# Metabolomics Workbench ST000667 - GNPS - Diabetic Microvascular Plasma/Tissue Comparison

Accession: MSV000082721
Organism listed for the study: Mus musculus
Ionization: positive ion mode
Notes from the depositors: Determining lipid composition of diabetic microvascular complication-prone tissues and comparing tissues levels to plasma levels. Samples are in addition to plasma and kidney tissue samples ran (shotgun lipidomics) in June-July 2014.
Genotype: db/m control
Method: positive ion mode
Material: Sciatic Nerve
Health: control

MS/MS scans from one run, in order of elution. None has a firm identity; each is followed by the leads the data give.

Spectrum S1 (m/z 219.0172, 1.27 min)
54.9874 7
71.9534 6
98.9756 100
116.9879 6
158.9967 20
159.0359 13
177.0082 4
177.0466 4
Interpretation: Reads as metal adduct ion. (p = 0.66)

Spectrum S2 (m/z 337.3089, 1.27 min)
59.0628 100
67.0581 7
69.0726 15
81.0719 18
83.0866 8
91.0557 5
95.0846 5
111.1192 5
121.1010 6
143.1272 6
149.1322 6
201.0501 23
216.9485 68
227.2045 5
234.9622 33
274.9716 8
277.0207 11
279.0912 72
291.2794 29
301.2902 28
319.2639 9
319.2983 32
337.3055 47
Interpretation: Best ion formula, uncertain: C22H41O2+. Much of the strong signal is not assigned to this ion.

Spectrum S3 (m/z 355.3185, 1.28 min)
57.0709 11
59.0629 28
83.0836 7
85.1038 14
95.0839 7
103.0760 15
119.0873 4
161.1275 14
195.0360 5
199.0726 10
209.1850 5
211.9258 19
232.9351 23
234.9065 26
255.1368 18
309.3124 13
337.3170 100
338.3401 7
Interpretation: Best ion formula, uncertain: C22H43O3+.

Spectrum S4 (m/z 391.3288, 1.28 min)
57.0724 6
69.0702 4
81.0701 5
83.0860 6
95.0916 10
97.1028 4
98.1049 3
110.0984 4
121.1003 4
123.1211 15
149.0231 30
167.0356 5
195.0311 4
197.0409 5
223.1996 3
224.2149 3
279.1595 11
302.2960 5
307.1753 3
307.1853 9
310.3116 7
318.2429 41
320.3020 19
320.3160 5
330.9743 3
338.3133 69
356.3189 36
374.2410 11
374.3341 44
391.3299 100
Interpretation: Small ions: 83.0860 C6H11+, 81.0701 C6H9+, 69.0702 C5H9+.

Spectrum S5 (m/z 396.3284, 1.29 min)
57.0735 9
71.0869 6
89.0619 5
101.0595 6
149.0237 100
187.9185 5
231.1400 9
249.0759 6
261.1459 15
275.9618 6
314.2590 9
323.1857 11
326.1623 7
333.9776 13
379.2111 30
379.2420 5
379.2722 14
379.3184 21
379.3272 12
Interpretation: Composition C20H46NO6+; not identified further. This scan alone may not settle the call.

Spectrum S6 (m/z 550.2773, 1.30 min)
119.0465 6
119.0860 40 "C9H11+"
265.1056 9 "C14H17O5+"
399.1932 4 "C27H27O3+"
429.1638 6
490.2223 14 "C29H32NO6+ (C3H8O lost)"
533.2506 100 "C32H37O7+ (NH3 lost)"
533.2823 10
550.2827 23 "precursor"
Interpretation: Best ion formula, uncertain: C32H40NO7+. (p = 0.58)

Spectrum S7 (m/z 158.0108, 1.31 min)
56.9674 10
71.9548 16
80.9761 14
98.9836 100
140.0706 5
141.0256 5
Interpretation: Reads as inorganic or metal-containing ion. (p = 0.80)

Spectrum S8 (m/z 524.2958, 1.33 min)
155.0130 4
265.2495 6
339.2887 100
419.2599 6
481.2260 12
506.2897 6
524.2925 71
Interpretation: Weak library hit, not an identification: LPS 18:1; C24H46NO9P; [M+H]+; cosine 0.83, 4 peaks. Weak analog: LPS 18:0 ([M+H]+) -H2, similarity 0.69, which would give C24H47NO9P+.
